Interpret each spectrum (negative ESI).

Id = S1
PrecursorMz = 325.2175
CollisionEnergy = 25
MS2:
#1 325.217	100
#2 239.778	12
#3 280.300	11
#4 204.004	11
Best ion formula, uncertain: C22H29O2-. RT 23.8 min.

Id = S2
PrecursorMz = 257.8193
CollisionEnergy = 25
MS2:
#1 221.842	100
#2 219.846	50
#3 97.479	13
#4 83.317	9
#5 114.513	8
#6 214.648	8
Reads as inorganic or metal-containing ion. RT 15.6 min.

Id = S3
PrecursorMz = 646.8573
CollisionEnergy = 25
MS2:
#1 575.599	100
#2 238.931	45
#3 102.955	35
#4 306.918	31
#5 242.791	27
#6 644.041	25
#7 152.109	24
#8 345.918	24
Reads as inorganic or metal-containing ion. RT 18.0 min.

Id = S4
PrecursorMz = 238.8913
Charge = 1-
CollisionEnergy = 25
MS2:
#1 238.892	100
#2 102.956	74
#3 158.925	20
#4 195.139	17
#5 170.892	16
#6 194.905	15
Reads as inorganic or metal-containing ion. The spectrum may be mixed. RT 22.1 min.

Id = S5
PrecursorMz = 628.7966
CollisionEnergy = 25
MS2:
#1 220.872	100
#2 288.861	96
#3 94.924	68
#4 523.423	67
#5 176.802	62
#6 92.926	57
Reads as inorganic or metal-containing ion. RT 19.4 min.

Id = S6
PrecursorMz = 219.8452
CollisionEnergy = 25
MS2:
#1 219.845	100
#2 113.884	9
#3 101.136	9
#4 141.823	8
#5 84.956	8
Reads as inorganic or metal-containing ion. RT 22.3 min.

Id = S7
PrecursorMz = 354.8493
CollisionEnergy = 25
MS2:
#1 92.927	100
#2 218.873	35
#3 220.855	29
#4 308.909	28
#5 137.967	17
Reads as inorganic or metal-containing ion. RT 19.7 min.

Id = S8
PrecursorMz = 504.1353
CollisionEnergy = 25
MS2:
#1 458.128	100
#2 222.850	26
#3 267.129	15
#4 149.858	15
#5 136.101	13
No confident match or formula. RT 19.9 min.

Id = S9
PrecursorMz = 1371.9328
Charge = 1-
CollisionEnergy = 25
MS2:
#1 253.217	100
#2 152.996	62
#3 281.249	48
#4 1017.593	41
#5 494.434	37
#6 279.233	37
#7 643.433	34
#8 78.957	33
Peaks explained: 281.249 C18H33O2-, 279.233 C18H31O2-, 253.217 C16H29O2-, 152.996 C3H6O5P-. Best ion formula, uncertain: C75H137O17P2-. RT 15.1 min.

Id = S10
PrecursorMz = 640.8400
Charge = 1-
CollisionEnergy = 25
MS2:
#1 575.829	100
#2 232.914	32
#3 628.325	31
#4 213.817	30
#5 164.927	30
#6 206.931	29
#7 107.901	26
Reads as inorganic or metal-containing ion. RT 23.4 min.

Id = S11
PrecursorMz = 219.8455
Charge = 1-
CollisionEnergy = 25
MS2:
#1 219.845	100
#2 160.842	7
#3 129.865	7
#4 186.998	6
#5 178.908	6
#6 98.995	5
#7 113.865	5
Reads as inorganic or metal-containing ion. RT 21.0 min.

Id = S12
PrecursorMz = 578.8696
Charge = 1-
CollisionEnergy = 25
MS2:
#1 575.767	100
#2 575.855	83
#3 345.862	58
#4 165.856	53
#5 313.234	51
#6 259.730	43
Reads as inorganic or metal-containing ion. RT 22.4 min.

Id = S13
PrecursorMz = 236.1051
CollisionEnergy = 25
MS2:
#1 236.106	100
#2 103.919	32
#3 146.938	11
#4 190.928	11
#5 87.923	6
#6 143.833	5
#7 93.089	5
Reads as inorganic or metal-containing ion. The spectrum may be mixed. RT 20.3 min.

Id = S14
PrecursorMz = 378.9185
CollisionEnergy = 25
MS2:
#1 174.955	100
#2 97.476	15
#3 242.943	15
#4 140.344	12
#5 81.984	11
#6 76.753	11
Reads as inorganic or metal-containing ion. This scan alone may not settle the call. RT 17.3 min.

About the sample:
MS platform: Thermo Q Exactive Orbitrap
Run details: run type: pooled QC; method: negative ion mode; material: Renal cancer cells (RCC4); chromatography: Reversed phase; ACQUITY UPLC CSH C18 (150 x 2.1mm,1.7um); sample source: Renal cancer cells (RCC4) Factor Value[Ion
Dataset: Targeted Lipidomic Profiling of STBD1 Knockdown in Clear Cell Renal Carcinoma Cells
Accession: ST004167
